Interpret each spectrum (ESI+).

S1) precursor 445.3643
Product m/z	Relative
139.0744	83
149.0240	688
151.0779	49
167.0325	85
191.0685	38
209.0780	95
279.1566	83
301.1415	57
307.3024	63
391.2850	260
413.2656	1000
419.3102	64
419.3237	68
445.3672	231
Ion formula probably C29H49O3+. This scan alone may not settle the call. Some main peaks are unassigned, so the spectrum may be mixed. RT 5.0 min.

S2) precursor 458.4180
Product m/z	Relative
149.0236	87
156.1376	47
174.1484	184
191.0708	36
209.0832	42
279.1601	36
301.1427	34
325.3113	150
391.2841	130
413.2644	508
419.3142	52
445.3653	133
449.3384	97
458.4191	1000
Composition C27H56NO4+; not identified further. This scan alone may not settle the call. RT 5.0 min.

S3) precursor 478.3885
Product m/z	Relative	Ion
88.1130	1000	C5H14N+
156.1370	37
174.1476	130	C9H20NO2+
307.2888	37
325.3099	126	C21H41O2+ loss of C8H11NO2
391.2769	54
413.2647	298
419.3041	35
445.3575	56
445.3713	50
449.3410	60
458.4184	884
463.3745	68
478.3824	157
Composition C29H52NO4+; not identified further. This scan alone may not settle the call. RT 5.1 min.

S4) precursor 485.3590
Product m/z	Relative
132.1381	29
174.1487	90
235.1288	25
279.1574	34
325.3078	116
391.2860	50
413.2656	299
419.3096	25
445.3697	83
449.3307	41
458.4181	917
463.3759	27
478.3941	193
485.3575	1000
Composition C29H50NaO4+; not identified further. Another ion of the same compound would help confirm this. RT 5.1 min.

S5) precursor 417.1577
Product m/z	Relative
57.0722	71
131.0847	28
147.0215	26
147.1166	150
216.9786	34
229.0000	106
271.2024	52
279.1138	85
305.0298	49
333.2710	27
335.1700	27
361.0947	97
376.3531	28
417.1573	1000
Ion formula probably C19H31O6P2+. This scan alone may not settle the call. RT 5.2 min.

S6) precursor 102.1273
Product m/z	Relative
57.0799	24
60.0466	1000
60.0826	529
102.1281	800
Ion formula probably C6H16N+. Some main peaks are unassigned, so the spectrum may be mixed. RT 5.2 min.

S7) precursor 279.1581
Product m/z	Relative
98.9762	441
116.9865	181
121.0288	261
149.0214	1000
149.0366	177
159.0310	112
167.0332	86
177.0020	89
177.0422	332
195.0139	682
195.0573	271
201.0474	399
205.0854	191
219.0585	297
Composition C16H23O4+; not identified further. Some main peaks are unassigned, so the spectrum may be mixed. RT 5.2 min.

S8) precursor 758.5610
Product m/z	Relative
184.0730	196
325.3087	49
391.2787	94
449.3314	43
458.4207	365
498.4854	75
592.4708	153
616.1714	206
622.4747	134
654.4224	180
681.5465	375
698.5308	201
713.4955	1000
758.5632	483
Ion formula probably C42H81NO8P+. This scan alone may not settle the call. RT 5.2 min.

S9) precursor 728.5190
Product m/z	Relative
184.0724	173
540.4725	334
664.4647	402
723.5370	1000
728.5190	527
Ion formula probably C40H75NO8P+. This scan alone may not settle the call. RT 5.4 min.

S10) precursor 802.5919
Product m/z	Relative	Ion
184.0718	385	C9H12O4+•
540.4704	75
664.4640	138
701.5569	32
723.5372	377
728.5189	1000	C40H75NO8P+ loss of C4H10O
740.4999	26
784.5797	497	C44H83NO8P+ loss of H2O
Ion formula probably C44H85NO9P+. This scan alone may not settle the call. RT 5.4 min.

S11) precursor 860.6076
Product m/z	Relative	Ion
184.0723	233	C9H12O4+•
262.2517	167	C18H32N+
500.4815	97	C34H62NO+
518.4900	653	C34H64NO2+
536.5015	127	C34H66NO3+
664.4653	93	C34H66NO11+ loss of C12H20O2
701.5511	81	C40H77O9+ loss of C6H9NO4
723.5363	319	C42H75O9+ loss of C4H11NO4
728.5209	604	C44H72O8+•
784.5810	1000	C40H82NO13+ loss of C6H4
802.5344	608	C42H76NO13+ loss of C4H10
802.5893	994
842.5957	562	C46H84NO12+ loss of H2O
860.6049	818	C46H86NO13+ precursor
C46H86NO13+; most likely C46H85NO13 as [M+H]+. No structure assigned. RT 5.4 min.

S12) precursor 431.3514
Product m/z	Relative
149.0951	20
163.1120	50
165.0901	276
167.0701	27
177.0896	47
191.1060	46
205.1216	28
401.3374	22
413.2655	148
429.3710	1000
Ion formula probably C28H47O3+. This scan alone may not settle the call. Some main peaks are unassigned, so the spectrum may be mixed. RT 5.5 min.

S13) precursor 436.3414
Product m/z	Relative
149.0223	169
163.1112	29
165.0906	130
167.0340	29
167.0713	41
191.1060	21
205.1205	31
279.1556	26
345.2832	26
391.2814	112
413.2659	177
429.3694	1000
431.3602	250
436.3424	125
Composition C26H46NO4+; not identified further. This scan alone may not settle the call. Some main peaks are unassigned, so the spectrum may be mixed. RT 5.5 min.

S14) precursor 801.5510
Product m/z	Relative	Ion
184.0730	161
219.1742	901	C15H23O+
701.5561	400	C46H73N2O3+ loss of C2N2O3
754.5364	525	C47H70N4O4+•
784.5235	97	C48H70N3O6+ loss of NH3
801.5494	1000	C48H73N4O6+ precursor
Likely Irganox 3114, CC(C)(C)c1cc(Cn2c(=O)n(Cc3cc(C(C)(C)C)c(O)c(C(C)(C)C)c3)c(=O)n(Cc3cc(C(C)(C)C)c(O)c(C(C)(C)C)c3)c2=O)cc(C(C)(C)C)c1O (C48H69N3O6, [M+NH4]+). This scan alone may not settle the call. RT 5.5 min.
Possible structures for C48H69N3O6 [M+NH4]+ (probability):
  Irganox 3114, CC(C)(C)c1cc(Cn2c(=O)n(Cc3cc(C(C)(C)C)c(O)c(C(C)(C)C)c3)c(=O)n(Cc3cc(C(C)(C)C)c(O)c(C(C)(C)C)c3)c2=O)cc(C(C)(C)C)c1O 74%
  other 26%

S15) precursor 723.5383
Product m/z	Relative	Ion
540.4728	166	C34H63NNaO2+ loss of C5H14NO4P
664.4650	231	C36H68NNaO6P+ loss of C3H9N
721.2199	6
723.5386	1000	C39H77N2NaO6P+ precursor
A weak lead: SM 34:2;O2, C39H77N2O6P, [M+Na]+. RT 5.6 min.

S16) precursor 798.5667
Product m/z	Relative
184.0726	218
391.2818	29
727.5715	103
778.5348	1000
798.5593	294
Ion formula probably C44H81NO9P+. RT 5.6 min.

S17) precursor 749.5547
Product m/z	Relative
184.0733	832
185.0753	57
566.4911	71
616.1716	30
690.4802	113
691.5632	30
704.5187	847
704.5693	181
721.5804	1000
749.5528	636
Ion formula probably C43H78N2O6P+. RT 5.6 min.

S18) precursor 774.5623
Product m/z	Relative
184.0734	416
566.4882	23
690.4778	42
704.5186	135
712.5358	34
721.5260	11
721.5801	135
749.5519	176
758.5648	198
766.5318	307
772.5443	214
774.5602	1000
Ion formula probably C42H81NO9P+. RT 5.7 min.

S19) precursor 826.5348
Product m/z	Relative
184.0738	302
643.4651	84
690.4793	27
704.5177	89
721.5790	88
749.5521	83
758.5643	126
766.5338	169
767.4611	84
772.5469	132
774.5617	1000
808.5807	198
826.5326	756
Ion formula probably C48H77NO8P+. RT 5.7 min.

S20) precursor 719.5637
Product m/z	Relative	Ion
184.0725	655	C5H15NO4P+
327.0748	15
383.1377	37
439.2005	112
495.2625	68
551.3260	203
596.3884	34
609.3805	55
715.5688	163
719.5669	1000	C39H80N2O7P+ precursor
C39H80N2O7P+; most likely C39H79N2O7P as [M+H]+. No structure assigned. This scan alone may not settle the call. RT 5.7 min.

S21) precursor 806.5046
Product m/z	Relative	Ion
184.0723	32
203.1415	12
219.1734	354	C15H23O+
220.1769	163
370.1712	11
588.3362	11
619.4678	13
743.4597	10
785.5237	24
802.5470	133
806.5067	1000	C48H69N3NaO6+ precursor
[M+Na]+ of C48H69N3O6; best candidate, uncertain: Irganox 3114, CC(C)(C)c1cc(Cn2c(=O)n(Cc3cc(C(C)(C)C)c(O)c(C(C)(C)C)c3)c(=O)n(Cc3cc(C(C)(C)C)c(O)c(C(C)(C)C)c3)c2=O)cc(C(C)(C)C)c1O. RT 5.7 min.
Possible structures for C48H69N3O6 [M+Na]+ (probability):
  Irganox 3114, CC(C)(C)c1cc(Cn2c(=O)n(Cc3cc(C(C)(C)C)c(O)c(C(C)(C)C)c3)c(=O)n(Cc3cc(C(C)(C)C)c(O)c(C(C)(C)C)c3)c2=O)cc(C(C)(C)C)c1O 60%
  other 40%

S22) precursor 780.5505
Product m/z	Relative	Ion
184.0734	386	C5H15NO4P+
756.5508	188
778.0522	15
780.5492	1000	C44H79NO8P+ precursor
C44H79NO8P+; most likely C44H78NO8P as [M+H]+. No structure assigned. Class: Glycerophospholipids. RT 5.9 min.

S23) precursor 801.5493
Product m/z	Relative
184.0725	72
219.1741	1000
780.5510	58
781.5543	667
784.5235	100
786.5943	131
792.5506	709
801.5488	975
[M+NH4]+ of C48H69N3O6; best candidate, uncertain: Irganox 3114, CC(C)(C)c1cc(Cn2c(=O)n(Cc3cc(C(C)(C)C)c(O)c(C(C)(C)C)c3)c(=O)n(Cc3cc(C(C)(C)C)c(O)c(C(C)(C)C)c3)c2=O)cc(C(C)(C)C)c1O. RT 5.9 min.

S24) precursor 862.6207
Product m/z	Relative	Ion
219.1741	208	C15H23O+
264.2680	156	C18H34N+
502.4961	80	C34H64NO+
520.5081	773	C34H66NO2+
538.5176	145	C34H68NO3+
682.5604	32	C40H76NO7+ loss of C6H12O6
781.5538	162
784.5248	35
786.5942	22
792.5504	167	C41H78NO13+ loss of C5H10
801.5485	354
804.5516	30
844.6125	804	C46H86NO12+ loss of H2O
862.6219	1000	C46H88NO13+ precursor
A weak lead: Hex2Cer 34:1;O2, C46H87NO13, [M+H]+. RT 5.9 min.

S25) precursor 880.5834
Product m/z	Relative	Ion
264.2684	295	C18H34N+
502.4961	157	C34H64NO+
520.5073	930	C34H66NO2+
538.5184	121	C34H68NO3+
603.5322	394	C39H71O4+
781.5548	67	C41H82O11P+ loss of C4H5NO2
792.5471	75
801.5461	155	C40H82O13P+ loss of C5H5N
804.5521	46
844.6123	1000
845.6188	49
862.6225	759
863.6221	100
880.5869	97	C45H87NO13P+ precursor
Ion formula probably C45H87NO13P+. RT 5.9 min.

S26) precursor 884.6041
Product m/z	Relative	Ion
264.2677	113	C18H34N+
502.4970	91
520.5057	699
538.5131	92
603.5327	893
792.5526	92
801.5439	117
844.6089	1000
845.6167	136
862.6238	679
863.5668	111
863.6258	129
880.5854	148
884.6046	305	C46H87NNaO13+ precursor
Ion formula probably C46H87NNaO13+. RT 5.9 min.

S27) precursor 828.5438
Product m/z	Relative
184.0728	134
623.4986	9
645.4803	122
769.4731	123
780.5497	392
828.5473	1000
Composition C46H80NNaO8P+; not identified further. RT 6.1 min.

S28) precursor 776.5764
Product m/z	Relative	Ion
184.0723	210	C5H15NO4P+
369.3497	150	C27H45+
404.3861	6
774.0848	8
776.5756	1000	C42H83NO9P+ precursor
Ion formula probably C42H83NO9P+. RT 6.1 min.

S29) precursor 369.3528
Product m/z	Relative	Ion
119.0822	71
121.1023	84
123.1163	68	C9H15+
133.0997	140
135.1161	172	C10H15+
145.1012	83	C11H13+
147.1160	272	C11H15+
149.1303	84
161.1315	205	C12H17+
175.1513	57
177.1639	39	C13H21+ loss of C14H24
215.1780	78	C16H23+ loss of C11H22
273.2596	51
369.3489	1000	C27H45+ precursor
Ion formula probably C27H45+. This scan alone may not settle the call. RT 6.1 min.

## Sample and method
Species: Homo sapiens
This injection: material: plasma
Project: Metabolomics Workbench ST000668 - GNPS - Diet manipulation on the lipidome
MassIVE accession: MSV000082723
